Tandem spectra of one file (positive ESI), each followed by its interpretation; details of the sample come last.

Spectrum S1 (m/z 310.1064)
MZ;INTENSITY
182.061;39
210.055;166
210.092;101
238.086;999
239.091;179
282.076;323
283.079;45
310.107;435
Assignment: Best ion formula, uncertain: C18H16NO4+. Estimated probability 0.58. It comes off at 2.7 min.
Annotated peaks: 310.107 = C18H16NO4+ precursor; 282.076 = C16H12NO4+ loss of C2H4; 238.086 = C15H12NO2+ loss of C3H4O2; 210.092 = C14H12NO+; 210.055 = C13H8NO2+

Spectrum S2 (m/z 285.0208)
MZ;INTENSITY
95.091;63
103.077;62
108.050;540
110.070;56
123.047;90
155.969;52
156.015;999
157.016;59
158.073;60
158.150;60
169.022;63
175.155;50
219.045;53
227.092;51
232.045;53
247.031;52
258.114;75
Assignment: Ion formula C10H10ClN4O2S+; adduct and structure open. Some main peaks are unassigned, so the spectrum may be mixed. It comes off at 3.1 min.

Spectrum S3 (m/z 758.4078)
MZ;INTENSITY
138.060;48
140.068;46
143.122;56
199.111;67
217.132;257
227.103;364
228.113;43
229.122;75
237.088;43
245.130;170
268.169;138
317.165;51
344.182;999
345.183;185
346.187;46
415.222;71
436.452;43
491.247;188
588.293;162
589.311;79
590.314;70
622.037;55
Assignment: C37H56N7O10+; most likely C37H55N7O10 as [M+H]+. No structure assigned. This scan alone may not settle the call. Estimated probability 0.80. It comes off at 3.5 min.
Chance of each structure for C37H55N7O10 [M+H]+: 16% CC(NC(=O)C(N)C(C)C)C(=O)N1CCCC1C(=O)NC(Cc1ccccc1)C(=O)N1CCCC1C(=O)NC(CCC(=O)O)C(=O)NC(C(=O)O)C(C)C (in silico); 84% none of these
Annotated peaks: 588.293 = C30H42N3O9+; 245.130 = C14H17N2O2+; 237.088 = C11H13N2O4+; 229.122 = C11H13N6+; 227.103 = C10H15N2O4+

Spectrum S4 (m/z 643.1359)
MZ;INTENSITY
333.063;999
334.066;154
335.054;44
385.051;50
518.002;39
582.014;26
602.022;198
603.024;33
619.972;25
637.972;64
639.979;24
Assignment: Best ion formula, uncertain: C24H28N8NaO8S2+. Estimated probability 0.79. It comes off at 3.7 min.

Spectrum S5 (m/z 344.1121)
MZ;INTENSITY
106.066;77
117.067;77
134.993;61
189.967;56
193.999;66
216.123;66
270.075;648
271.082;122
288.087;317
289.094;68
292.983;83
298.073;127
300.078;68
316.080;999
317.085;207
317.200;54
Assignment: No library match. No formula scored well. Precursor loses C2H6O to 298.073. By mass alone: 106.066 C7H8N+. It comes off at 3.9 min.

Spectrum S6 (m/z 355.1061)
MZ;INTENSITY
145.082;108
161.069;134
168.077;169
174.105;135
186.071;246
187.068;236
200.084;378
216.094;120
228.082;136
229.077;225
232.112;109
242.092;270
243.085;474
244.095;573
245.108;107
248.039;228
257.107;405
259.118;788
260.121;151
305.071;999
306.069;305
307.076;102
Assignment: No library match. Ranked ion formulas (unconfirmed): C14H19N4O5S+, score 0.28. It comes off at 4.1 min.

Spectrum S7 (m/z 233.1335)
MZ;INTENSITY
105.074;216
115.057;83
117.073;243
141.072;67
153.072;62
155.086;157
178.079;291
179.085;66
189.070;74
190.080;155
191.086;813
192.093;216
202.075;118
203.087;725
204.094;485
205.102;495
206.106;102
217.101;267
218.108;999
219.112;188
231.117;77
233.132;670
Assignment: Ion formula C18H17+; adduct and structure open. This scan alone may not settle the call. Estimated probability 0.98. It comes off at 4.3 min.
Annotated peaks: 233.132 = C18H17+ precursor; 217.101 = C17H13+ loss of CH4; 205.102 = C16H13+ loss of C2H4; 204.094 = C16H12+•; 203.087 = C16H11+ loss of C2H6; 191.086 = C15H11+ loss of C3H6; 190.080 = C15H10+•; 189.070 = C15H9+ loss of C3H8; 178.079 = C14H10+•; 155.086 = C12H11+ loss of C6H6; 141.072 = C11H9+ loss of C7H8

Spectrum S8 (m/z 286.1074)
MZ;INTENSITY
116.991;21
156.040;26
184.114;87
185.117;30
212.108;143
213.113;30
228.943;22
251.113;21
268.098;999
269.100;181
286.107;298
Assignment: Likely Coumarin 343, O=C(O)c1cc2cc3c4c(c2oc1=O)CCCN4CCC3 (C16H15NO4, [M+H]+). Likely class: Coumarins and derivatives. Estimated probability 0.82. It comes off at 4.7 min.
Chance of each structure for C16H15NO4 [M+H]+: 82% Coumarin 343, O=C(O)c1cc2cc3c4c(c2oc1=O)CCCN4CCC3; 18% none of these
Annotated peaks: 286.107 = C16H16NO4+ precursor; 268.098 = C16H14NO3+ loss of H2O; 212.108 = C14H14NO+ loss of C2H2O3; 184.114 = C13H14N+

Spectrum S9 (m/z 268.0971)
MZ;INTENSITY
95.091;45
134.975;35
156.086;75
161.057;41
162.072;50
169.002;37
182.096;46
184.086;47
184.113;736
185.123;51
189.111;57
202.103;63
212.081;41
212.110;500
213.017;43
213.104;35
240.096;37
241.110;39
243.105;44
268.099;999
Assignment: Ion formula C16H14NO3+; adduct and structure open. Likely class: Coumarins and derivatives. This scan alone may not settle the call. Estimated probability 0.94. It comes off at 4.9 min.
Chance of each structure for C16H15NO4 [M+H-H2O]+: 30% Coumarin 343, O=C(O)c1cc2cc3c4c(c2oc1=O)CCCN4CCC3; 70% none of these
Annotated peaks: 268.099 = C16H14NO3+ precursor; 184.113 = C13H14N+ loss of C3O3; 182.096 = C13H12N+ loss of C3H2O3

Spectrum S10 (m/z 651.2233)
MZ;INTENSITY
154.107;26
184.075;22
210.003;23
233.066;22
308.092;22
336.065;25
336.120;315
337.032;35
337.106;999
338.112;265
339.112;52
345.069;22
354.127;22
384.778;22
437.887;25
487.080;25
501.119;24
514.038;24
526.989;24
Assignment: Best ion formula, uncertain: C36H36NaO10+. This scan alone may not settle the call. Estimated probability 0.82. It comes off at 5.6 min.

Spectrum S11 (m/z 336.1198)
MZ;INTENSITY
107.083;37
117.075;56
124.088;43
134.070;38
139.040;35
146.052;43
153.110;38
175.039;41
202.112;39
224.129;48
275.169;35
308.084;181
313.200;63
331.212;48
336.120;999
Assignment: Ion formula C18H19NNaO4+; adduct and structure open. Another ion of the same compound would help confirm this. It comes off at 5.7 min.

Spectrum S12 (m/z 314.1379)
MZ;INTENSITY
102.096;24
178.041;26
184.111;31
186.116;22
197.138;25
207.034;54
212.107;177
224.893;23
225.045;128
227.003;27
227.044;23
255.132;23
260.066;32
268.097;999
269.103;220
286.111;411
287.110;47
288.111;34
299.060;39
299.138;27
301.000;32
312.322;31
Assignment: Likely Coumarin 314, CCOC(=O)c1cc2cc3c4c(c2oc1=O)CCCN4CCC3 (C18H19NO4, [M+H]+). This scan alone may not settle the call. Estimated probability 0.86. It comes off at 5.7 min.
Chance of each structure for C18H19NO4 [M+H]+: 86% Coumarin 314, CCOC(=O)c1cc2cc3c4c(c2oc1=O)CCCN4CCC3; 14% none of these
Annotated peaks: 286.111 = C16H16NO4+ loss of C2H4; 268.097 = C16H14NO3+ loss of C2H6O; 225.045 = C13H7NO3+•; 212.107 = C14H14NO+

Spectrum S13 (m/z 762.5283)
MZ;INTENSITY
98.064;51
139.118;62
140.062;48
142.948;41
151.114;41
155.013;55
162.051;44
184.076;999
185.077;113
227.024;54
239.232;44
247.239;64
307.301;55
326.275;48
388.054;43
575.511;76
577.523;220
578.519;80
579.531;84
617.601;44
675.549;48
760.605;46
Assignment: C40H77NO10P+; most likely C40H76NO10P as [M+H]+. No structure assigned. Estimated probability 0.84. It comes off at 6.4 min.
Annotated peaks: 578.519 = C36H68NO4+; 577.523 = C37H69O4+; 575.511 = C37H67O4+; 307.301 = C21H39O+; 151.114 = C10H15O+

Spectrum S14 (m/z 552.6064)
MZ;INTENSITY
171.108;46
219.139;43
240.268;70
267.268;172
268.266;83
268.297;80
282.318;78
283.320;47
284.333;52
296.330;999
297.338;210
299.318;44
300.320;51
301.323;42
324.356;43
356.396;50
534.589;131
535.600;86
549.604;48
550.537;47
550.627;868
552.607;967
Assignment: Best ion formula, uncertain: C37H78NO+. It comes off at 8.0 min.

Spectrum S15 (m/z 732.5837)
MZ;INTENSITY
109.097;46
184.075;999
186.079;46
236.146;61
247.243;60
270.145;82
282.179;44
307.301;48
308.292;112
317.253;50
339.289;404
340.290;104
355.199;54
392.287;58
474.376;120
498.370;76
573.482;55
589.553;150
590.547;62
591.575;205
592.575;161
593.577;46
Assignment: Tentatively the lipid PC O-33:1 (C41H82NO7P, [M+H]+). This scan alone may not settle the call. Estimated probability 0.65. It comes off at 8.2 min.
Annotated peaks: 591.575 = C39H75O3+; 474.376 = C26H53NO4P+; 339.289 = C21H39O3+; 307.301 = C21H39O+; 247.243 = C18H31+; 236.146 = C17H18N+; 184.075 = C5H15NO4P+

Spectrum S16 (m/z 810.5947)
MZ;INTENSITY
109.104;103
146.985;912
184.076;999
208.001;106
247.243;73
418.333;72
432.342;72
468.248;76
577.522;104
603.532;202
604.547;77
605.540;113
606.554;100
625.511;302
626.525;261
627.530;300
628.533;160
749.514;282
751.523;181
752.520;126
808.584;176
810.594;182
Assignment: Probably PC 38:4, C46H84NO8P, as [M+H]+. Estimated probability 0.74. It comes off at 8.4 min.
Annotated peaks: 628.533 = C40H70NO4+; 604.547 = C35H75NO4P+; 577.522 = C37H69O4+; 418.333 = C26H44NO3+; 247.243 = C18H31+; 208.001 = C5H7NO6P+; 184.076 = C12H10NO+; 146.985 = C4H4O4P+

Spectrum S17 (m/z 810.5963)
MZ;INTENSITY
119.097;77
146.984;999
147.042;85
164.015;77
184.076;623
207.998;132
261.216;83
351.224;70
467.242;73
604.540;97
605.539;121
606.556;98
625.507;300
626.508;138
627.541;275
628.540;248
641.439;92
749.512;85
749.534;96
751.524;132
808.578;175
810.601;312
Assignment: C46H85NO8P+; most likely C46H84NO8P as [M+H]+. No structure assigned. Estimated probability 0.71. It comes off at 8.9 min.
Annotated peaks: 810.601 = C46H85NO8P+ precursor; 184.076 = C12H10NO+; 146.984 = C4H4O4P+

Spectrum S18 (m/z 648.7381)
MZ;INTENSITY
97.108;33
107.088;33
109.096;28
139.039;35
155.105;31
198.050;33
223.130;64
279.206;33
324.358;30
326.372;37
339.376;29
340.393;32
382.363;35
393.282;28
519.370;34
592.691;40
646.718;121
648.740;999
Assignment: Best ion formula, uncertain: C45H94N+. This scan alone may not settle the call. It comes off at 9.4 min.

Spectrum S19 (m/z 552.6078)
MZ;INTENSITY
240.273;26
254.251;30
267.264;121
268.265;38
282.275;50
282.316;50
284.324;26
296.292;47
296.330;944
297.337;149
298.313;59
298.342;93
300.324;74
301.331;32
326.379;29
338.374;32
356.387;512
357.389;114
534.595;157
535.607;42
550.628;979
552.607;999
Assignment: Best ion formula, uncertain: C37H78NO+. It comes off at 9.7 min.

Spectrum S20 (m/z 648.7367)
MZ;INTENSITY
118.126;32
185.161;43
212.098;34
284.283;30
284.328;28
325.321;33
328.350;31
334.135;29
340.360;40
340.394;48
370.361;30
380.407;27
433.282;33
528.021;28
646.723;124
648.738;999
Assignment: Best ion formula, uncertain: C45H94N+. It comes off at 10.5 min.

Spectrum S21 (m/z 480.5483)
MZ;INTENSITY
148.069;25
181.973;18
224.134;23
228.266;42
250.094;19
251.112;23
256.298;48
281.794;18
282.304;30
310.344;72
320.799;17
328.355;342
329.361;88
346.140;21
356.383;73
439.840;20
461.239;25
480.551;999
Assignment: Best ion formula, uncertain: C33H70N+. This scan alone may not settle the call. It comes off at 12.1 min.

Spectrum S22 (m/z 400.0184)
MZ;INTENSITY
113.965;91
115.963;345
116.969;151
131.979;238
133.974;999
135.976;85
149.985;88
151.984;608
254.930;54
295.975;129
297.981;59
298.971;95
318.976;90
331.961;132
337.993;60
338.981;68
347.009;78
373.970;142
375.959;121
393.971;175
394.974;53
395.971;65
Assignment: Likely inorganic or metal-containing ion. Estimated probability 0.80. It comes off at 12.9 min.

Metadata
Acquired on: impact
Run type: standard
Material: sulfonamide standard mix
Dataset: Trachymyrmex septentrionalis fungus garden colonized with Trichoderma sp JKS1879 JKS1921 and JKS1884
Keywords: Fungus garden, Trichoderma
